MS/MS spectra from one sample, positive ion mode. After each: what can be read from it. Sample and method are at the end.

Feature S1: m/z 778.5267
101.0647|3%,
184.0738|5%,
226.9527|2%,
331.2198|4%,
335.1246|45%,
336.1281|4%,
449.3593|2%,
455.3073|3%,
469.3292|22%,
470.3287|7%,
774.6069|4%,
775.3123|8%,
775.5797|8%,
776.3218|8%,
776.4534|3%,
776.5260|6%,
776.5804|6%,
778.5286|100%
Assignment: Tentative composition C44H75NO8P+. The selected precursor is its M+2 isotope peak. RT 8.8 min.

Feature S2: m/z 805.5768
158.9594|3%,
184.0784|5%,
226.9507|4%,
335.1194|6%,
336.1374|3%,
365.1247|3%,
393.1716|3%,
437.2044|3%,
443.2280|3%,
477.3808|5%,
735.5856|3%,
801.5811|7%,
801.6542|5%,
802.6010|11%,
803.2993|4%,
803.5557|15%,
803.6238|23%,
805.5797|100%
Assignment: Tentative composition C47H82O8P+. Another ion of the same compound would help confirm this. RT 9.2 min.

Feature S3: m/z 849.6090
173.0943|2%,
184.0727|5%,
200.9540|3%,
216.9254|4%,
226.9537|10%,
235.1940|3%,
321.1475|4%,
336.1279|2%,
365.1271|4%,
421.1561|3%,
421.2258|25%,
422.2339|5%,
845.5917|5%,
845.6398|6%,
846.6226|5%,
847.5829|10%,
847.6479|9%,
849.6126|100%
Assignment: Tentative composition C48H86N2O8P+. RT 9.1 min.

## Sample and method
Source given for the study: animalia
Acquired on: maXis
Preparation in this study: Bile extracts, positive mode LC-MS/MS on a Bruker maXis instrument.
Material: bile
Method: positive mode LC-MS/MS, maXis
Project: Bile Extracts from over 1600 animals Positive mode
